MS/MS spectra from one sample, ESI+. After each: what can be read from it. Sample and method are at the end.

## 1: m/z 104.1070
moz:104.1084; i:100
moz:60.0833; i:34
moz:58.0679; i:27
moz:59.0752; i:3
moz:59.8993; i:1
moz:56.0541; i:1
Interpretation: Ion formula probably C5H14NO+. May be an in-source fragment. Observed at 25 s.

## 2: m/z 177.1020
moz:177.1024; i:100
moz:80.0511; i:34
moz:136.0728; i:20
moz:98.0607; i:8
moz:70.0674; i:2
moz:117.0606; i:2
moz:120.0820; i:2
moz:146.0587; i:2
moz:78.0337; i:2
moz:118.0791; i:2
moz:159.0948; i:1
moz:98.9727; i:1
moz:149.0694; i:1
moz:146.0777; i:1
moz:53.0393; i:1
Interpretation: Ion formula probably C10H13N2O+. This spectrum alone may not be enough to confirm it. Observed at 25 s.

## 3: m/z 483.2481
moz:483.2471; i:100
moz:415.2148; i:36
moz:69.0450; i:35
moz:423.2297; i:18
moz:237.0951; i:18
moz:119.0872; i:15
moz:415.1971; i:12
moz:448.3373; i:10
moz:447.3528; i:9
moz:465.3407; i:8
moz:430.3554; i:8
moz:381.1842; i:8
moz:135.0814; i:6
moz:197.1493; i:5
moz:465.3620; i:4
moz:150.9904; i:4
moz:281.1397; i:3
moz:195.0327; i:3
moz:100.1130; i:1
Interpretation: Precursor loses C2H4O2 to 423.2297. Fragments with one fitting formula: 135.0814 C9H11O+, 69.0450 C3H5N2+. Observed at 39 s.

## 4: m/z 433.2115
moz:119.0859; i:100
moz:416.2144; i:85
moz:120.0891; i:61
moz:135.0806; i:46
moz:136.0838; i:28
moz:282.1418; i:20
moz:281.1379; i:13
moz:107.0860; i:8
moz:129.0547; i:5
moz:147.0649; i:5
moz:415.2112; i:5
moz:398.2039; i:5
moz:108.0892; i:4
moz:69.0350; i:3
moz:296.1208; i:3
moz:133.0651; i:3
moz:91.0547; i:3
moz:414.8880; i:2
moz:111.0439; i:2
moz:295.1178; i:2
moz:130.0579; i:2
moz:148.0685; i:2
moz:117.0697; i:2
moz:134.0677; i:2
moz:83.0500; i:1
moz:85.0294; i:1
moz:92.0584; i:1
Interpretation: Fragments with one fitting formula: 119.0859 C9H11+, 107.0860 C8H11+. Observed at 41 s.

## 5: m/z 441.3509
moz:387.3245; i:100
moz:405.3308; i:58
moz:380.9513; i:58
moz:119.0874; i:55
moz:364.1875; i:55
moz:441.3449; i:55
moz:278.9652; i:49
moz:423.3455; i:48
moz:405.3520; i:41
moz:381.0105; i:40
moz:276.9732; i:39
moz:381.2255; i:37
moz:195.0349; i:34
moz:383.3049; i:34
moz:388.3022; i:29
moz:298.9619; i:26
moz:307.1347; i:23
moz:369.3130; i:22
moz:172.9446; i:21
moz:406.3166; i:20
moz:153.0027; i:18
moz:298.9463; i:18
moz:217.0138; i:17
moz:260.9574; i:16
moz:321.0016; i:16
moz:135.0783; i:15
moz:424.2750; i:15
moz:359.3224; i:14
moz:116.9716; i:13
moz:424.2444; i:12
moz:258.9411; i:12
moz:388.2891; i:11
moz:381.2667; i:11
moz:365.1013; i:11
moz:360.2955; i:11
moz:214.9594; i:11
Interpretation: Precursor loses H2O + NH3 to 406.3166, 2 H2O to 405.3308. Observed at 48 s.

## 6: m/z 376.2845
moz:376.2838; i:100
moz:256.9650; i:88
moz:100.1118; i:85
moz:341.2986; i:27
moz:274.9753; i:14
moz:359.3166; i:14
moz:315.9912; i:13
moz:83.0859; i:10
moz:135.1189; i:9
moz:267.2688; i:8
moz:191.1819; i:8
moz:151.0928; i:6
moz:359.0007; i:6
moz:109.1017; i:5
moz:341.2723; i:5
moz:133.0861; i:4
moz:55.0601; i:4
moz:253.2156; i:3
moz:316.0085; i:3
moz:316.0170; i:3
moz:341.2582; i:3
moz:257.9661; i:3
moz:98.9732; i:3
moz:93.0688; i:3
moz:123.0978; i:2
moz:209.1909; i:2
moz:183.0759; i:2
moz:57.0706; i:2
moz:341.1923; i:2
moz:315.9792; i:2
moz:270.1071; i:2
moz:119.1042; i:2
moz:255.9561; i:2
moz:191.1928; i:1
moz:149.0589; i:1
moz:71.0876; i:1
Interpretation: Fragments with one fitting formula: 109.1017 C8H13+, 100.1118 C6H14N+, 83.0859 C6H11+. Observed at 53 s.

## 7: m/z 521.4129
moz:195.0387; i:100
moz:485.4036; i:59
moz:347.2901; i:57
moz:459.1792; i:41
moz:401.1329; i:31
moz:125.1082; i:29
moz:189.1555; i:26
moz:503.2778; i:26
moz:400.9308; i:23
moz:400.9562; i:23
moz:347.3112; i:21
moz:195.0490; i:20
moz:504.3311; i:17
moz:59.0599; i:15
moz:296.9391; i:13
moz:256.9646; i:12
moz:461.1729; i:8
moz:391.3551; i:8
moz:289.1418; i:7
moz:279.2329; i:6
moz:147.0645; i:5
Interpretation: Fragments with one fitting formula: 125.1082 C7H13N2+, 59.0599 C2H7N2+. Observed at 62 s.

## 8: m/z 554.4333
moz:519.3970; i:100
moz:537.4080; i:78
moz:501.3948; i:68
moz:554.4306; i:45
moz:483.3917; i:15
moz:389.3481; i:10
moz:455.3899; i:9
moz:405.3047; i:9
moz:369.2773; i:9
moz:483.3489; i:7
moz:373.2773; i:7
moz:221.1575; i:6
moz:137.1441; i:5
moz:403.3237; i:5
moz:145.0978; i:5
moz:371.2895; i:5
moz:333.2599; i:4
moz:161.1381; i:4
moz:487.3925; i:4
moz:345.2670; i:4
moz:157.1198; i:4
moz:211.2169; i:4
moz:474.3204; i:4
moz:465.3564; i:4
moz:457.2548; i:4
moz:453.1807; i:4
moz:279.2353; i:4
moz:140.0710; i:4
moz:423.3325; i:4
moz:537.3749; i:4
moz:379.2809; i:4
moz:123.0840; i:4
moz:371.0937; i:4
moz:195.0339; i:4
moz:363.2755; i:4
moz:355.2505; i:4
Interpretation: Precursor loses NH3 to 537.4080, H2O + NH3 to 519.3970. Observed at 63 s.

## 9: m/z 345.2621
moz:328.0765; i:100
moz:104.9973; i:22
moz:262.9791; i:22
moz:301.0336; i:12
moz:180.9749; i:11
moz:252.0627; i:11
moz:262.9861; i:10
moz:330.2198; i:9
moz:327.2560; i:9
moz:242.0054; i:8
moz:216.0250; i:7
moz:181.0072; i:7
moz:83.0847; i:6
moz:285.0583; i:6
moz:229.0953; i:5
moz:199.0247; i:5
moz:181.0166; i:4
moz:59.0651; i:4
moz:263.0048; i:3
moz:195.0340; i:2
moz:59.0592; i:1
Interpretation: Ion formula probably C19H37O5+. Some main peaks are unassigned, so the spectrum may be mixed. Observed at 66 s.

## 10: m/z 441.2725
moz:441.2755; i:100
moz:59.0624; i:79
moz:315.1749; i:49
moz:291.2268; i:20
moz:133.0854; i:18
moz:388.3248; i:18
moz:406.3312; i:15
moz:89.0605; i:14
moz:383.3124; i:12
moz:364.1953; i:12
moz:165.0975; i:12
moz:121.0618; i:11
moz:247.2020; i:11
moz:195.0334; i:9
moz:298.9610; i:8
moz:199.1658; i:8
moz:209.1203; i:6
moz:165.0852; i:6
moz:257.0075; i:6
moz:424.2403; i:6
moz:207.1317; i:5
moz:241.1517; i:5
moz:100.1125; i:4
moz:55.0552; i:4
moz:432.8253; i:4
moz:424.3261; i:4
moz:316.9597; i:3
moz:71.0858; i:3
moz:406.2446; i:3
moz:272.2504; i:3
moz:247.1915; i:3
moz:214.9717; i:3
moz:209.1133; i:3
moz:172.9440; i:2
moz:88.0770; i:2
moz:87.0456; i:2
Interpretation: Fragments with one fitting formula: 100.1125 C6H14N+, 89.0605 C4H9O2+, 55.0552 C4H7+. Often a marker: 89.0605 (polyethylene glycol unit); isomers are possible. Observed at 95 s.

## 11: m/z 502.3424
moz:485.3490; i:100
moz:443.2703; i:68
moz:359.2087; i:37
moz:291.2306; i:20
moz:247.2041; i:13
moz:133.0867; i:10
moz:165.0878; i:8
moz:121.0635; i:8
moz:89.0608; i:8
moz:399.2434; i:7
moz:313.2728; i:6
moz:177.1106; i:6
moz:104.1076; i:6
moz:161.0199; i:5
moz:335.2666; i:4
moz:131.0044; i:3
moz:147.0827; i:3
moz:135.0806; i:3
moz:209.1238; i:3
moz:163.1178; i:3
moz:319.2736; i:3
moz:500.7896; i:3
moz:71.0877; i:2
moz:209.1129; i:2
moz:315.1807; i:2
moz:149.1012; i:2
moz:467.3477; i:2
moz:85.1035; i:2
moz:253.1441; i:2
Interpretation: Precursor loses C3H9N to 443.2703. Fragments with one fitting formula: 133.0867 C6H13O3+, 104.1076 C5H14NO+, 89.0608 C4H9O2+. Observed at 102 s.

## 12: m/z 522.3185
moz:184.0739; i:100; ion:C5H15NO4P+
moz:504.3441; i:46
moz:104.1082; i:25; ion:C5H14NO+
moz:339.2879; i:8
moz:125.0001; i:7; ion:C2H6O4P+
moz:86.0978; i:5
moz:520.6862; i:5
moz:258.1108; i:3
moz:445.2696; i:3
moz:166.0627; i:3
moz:60.0829; i:2
Interpretation: Likely formula C25H48NO8P ([M+H]+, ion C25H49NO8P+). Likely class: Glycerophospholipids. Observed at 110 s.

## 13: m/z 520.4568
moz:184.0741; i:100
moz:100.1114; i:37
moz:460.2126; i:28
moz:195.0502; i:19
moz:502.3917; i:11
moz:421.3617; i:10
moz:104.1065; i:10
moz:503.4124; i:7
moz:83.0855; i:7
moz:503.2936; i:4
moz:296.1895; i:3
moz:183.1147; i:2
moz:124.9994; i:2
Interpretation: Fragments with one fitting formula: 104.1065 C5H14NO+, 100.1114 C6H14N+, 83.0855 C6H11+. Observed at 135 s.

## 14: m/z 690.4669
moz:690.4692; i:100; ion:precursor
moz:184.0739; i:22; ion:C5H15NO4P+
moz:630.3446; i:5
moz:630.2955; i:1
moz:586.2288; i:1
moz:570.2760; i:1
moz:195.0319; i:1
moz:527.2285; i:1
moz:285.2499; i:1
moz:543.2844; i:1
Interpretation: Likely the lipid PS O-30:2 (C36H68NO9P, [M+H]+). Observed at 172 s.

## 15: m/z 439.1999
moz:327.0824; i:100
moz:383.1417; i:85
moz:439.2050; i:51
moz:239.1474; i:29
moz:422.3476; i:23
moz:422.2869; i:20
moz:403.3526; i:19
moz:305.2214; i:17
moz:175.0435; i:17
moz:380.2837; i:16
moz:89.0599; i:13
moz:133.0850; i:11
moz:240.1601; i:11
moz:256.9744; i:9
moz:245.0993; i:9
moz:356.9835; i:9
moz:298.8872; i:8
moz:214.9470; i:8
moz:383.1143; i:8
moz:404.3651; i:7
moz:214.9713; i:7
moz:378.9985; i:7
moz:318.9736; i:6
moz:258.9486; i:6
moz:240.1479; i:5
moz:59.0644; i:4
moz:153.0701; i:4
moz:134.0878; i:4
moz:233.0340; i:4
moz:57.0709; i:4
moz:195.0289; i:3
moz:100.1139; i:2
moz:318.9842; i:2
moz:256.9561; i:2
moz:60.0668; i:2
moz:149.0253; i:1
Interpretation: Ion formula probably C26H32O4P+. Observed at 179 s.

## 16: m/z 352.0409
moz:232.9810; i:100; ion:C7H7NO4S2+•
moz:293.0108; i:53
moz:250.9971; i:24
moz:251.0138; i:12; ion:C10H7N2O4S+ (loss of C4H7NS)
moz:148.8925; i:9
moz:352.0396; i:5; ion:precursor
Interpretation: Ion formula probably C14H14N3O4S2+. Observed at 183 s.
Ranked candidates for C14H13N3O4S2 [M+H]+: 0.27 Meloxicam, Cc1cnc(NC(=O)C2=C(O)c3ccccc3S(=O)(=O)N2C)s1 | 0.73 not listed

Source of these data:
Source: Homo sapiens
Method: positive mode QTOF
Clinical group: bipolar disorder (type I)
Material: fasted plasma
Title: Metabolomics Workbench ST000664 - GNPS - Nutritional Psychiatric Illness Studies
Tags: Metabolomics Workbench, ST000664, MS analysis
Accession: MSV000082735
